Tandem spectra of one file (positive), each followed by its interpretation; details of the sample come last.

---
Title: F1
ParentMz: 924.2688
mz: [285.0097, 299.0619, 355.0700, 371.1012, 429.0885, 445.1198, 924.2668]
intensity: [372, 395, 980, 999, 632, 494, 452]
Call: Reads as siloxane background ion. Estimated probability 0.95.

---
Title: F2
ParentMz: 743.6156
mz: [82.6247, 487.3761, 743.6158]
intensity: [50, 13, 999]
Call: Composition C45H84NaO6+; not identified further. Another ion of the same compound would help confirm this.

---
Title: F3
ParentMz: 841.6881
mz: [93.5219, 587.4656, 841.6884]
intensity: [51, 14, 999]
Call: Ion formula probably C51H94NaO7+. Another ion of the same compound would help confirm this.

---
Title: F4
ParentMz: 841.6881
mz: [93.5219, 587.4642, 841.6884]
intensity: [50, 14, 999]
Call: Ion formula probably C51H94NaO7+. Another ion of the same compound would help confirm this.

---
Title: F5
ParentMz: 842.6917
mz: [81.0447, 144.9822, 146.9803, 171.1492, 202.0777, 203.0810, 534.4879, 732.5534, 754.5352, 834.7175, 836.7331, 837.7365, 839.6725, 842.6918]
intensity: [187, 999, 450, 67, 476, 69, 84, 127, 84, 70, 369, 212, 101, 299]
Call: Fragments with one fitting formula: 171.1492 C9H19N2O+, 81.0447 C4H5N2+. No formula scored well. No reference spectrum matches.

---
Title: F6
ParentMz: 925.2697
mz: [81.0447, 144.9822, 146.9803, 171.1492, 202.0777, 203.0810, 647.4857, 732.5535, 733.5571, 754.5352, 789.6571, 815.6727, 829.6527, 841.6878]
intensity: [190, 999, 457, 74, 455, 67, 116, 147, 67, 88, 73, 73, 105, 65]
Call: Reads as siloxane background ion. A better scan would help confirm this. Estimated probability 0.93.

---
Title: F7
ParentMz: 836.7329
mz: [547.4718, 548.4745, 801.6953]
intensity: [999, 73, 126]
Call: Ion formula probably C51H98NO7+.
Peak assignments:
m/z 547.4718 C35H63O4+
m/z 801.6953 C51H93O6+ (H2O + NH3 lost)

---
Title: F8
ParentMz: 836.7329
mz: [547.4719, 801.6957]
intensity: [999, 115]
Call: Ion formula probably C51H98NO7+.
Peak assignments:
m/z 547.4719 C35H63O4+
m/z 801.6957 C51H93O6+ (H2O + NH3 lost)

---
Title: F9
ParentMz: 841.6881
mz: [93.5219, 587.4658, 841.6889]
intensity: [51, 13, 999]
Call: Ion formula probably C51H94NaO7+. Another ion of the same compound would help confirm this.

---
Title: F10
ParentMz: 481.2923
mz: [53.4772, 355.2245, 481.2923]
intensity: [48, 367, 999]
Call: Ion formula probably C28H42NaO5+. A better scan would help confirm this. Estimated probability 0.71.
Peak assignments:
m/z 355.2245 C21H32NaO3+
m/z 481.2923 precursor

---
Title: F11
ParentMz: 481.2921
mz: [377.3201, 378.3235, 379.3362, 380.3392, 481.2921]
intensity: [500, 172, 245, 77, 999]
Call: Ion formula probably C28H42NaO5+. A better scan would help confirm this.

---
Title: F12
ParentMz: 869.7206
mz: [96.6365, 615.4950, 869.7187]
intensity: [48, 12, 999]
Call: Composition C53H98NaO7+; not identified further. Another ion of the same compound would help confirm this.

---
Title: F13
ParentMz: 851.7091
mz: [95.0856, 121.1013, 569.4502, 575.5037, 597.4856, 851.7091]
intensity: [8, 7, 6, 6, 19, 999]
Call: Ion formula probably C53H96NaO6+. Estimated probability 0.64.
Peak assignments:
m/z 95.0856 C7H11+
m/z 121.1013 C9H13+
m/z 575.5037 C37H67O4+
m/z 597.4856 C37H66NaO4+
m/z 851.7091 precursor

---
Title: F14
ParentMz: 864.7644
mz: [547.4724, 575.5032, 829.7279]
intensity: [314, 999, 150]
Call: Likely formula C53H98O7 ([M+NH4]+, ion C53H102NO7+). Likely class: Glycerolipids. Estimated probability 1.00.
Peak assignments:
m/z 547.4724 C35H63O4+
m/z 575.5032 C37H67O4+
m/z 829.7279 C53H97O6+ (H2O + NH3 lost)

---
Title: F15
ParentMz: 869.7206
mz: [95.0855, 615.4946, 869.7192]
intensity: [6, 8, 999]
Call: Ion formula probably C53H98NaO7+.
Peak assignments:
m/z 95.0855 C7H11+
m/z 615.4946 C37H68NaO5+
m/z 869.7192 precursor

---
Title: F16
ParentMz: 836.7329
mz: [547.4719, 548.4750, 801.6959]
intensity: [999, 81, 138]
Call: Ion formula probably C51H98NO7+.
Peak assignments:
m/z 547.4719 C35H63O4+
m/z 801.6959 C51H93O6+ (H2O + NH3 lost)

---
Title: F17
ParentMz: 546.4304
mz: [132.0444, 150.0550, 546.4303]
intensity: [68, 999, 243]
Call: Ion formula probably C37H56NO2+. Estimated probability 0.83.
Candidates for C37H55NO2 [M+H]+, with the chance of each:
CC(C)=CCCC(C)=CCCC(C)=CCCC(C)=CCCC(C)=CCCC(C)=CCc1cc(C(=O)O)ccc1N (14%)
CC(C)=CCCC(C)=CCCC(C)=CCN(CC=C(C)CCC=C(C)CCC=C(C)C)c1cccc(C(=O)O)c1 (4%)
CCC(CCC(C)C1CCC2C3CC=C4CC(OC(=O)C=Cc5cccnc5)CCC4(C)C3CCC12C)C(C)C (in silico) (3%)
not listed (79%)
Peak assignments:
m/z 132.0444 C8H6NO+
m/z 150.0550 C8H8NO2+
m/z 546.4303 precursor

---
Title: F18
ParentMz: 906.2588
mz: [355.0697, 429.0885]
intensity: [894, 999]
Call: Reads as siloxane background ion. A better scan would help confirm this. Estimated probability 0.93.

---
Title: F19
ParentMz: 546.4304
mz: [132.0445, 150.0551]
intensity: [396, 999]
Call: Ion formula probably C37H56NO2+. Estimated probability 0.83.
Candidates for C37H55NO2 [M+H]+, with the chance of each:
CC(C)=CCCC(C)=CCCC(C)=CCCC(C)=CCCC(C)=CCCC(C)=CCc1cc(C(=O)O)ccc1N (14%)
CC(C)=CCCC(C)=CCCC(C)=CCN(CC=C(C)CCC=C(C)CCC=C(C)C)c1cccc(C(=O)O)c1 (4%)
CCC(CCC(C)C1CCC2C3CC=C4CC(OC(=O)C=Cc5cccnc5)CCC4(C)C3CCC12C)C(C)C (in silico) (3%)
not listed (79%)
Peak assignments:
m/z 132.0445 C8H6NO+
m/z 150.0551 C8H8NO2+

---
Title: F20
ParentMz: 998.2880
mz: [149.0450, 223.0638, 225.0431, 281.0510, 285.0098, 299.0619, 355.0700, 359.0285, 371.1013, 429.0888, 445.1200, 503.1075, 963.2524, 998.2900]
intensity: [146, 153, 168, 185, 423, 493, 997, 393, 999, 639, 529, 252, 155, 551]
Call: Losses from the precursor: H2O + NH3 to 963.2524. Fragments with one fitting formula: 149.0450 C5H9O5+. No formula scored well. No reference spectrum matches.

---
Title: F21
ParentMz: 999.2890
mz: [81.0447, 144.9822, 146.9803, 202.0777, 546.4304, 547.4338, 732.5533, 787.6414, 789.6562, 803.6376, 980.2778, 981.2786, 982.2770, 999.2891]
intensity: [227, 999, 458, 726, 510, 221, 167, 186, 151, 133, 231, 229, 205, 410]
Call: Losses from the precursor: H2O to 981.2786. Fragments with one fitting formula: 81.0447 C4H5N2+. No formula scored well. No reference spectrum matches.

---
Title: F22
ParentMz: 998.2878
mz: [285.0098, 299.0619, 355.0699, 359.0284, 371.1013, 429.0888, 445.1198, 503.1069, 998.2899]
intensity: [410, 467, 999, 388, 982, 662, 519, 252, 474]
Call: Reads as siloxane background ion. Estimated probability 0.95.

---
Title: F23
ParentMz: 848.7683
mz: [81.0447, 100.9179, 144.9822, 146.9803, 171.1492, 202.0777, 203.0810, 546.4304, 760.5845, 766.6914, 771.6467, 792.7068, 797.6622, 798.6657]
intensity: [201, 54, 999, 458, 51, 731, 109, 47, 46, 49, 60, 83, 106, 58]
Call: Composition C53H102NO6+; not identified further. A better scan would help confirm this. Some main peaks are unassigned, so the spectrum may be mixed.

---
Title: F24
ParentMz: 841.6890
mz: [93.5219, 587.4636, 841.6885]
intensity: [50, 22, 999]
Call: Ion formula probably C51H94NaO7+. Another ion of the same compound would help confirm this.

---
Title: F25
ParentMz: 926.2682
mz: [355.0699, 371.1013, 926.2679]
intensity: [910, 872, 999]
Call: Reads as siloxane background ion. Estimated probability 0.95.

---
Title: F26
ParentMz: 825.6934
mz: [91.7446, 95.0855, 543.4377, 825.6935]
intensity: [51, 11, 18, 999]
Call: Ion formula probably C51H94NaO6+.

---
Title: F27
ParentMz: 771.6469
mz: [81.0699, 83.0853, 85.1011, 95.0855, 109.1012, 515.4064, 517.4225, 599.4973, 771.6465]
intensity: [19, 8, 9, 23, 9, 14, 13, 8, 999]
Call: Likely formula C47H88O6 ([M+Na]+, ion C47H88NaO6+). Likely class: Glycerolipids. A better scan would help confirm this. Estimated probability 0.80.
Peak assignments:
m/z 81.0699 C6H9+
m/z 83.0853 C6H11+
m/z 85.1011 C6H13+
m/z 95.0855 C7H11+
m/z 109.1012 C8H13+
m/z 515.4064 C31H56NaO4+
m/z 517.4225 C31H58NaO4+
m/z 771.6465 precursor

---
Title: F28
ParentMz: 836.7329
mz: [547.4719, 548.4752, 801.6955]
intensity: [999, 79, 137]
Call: Ion formula probably C51H98NO7+.
Peak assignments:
m/z 547.4719 C35H63O4+
m/z 801.6955 C51H93O6+ (H2O + NH3 lost)

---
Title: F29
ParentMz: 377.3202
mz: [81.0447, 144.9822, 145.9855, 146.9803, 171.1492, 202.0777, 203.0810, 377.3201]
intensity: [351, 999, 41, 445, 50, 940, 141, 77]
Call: Fragments with one fitting formula: 171.1492 C9H19N2O+, 81.0447 C4H5N2+. No formula scored well. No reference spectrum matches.
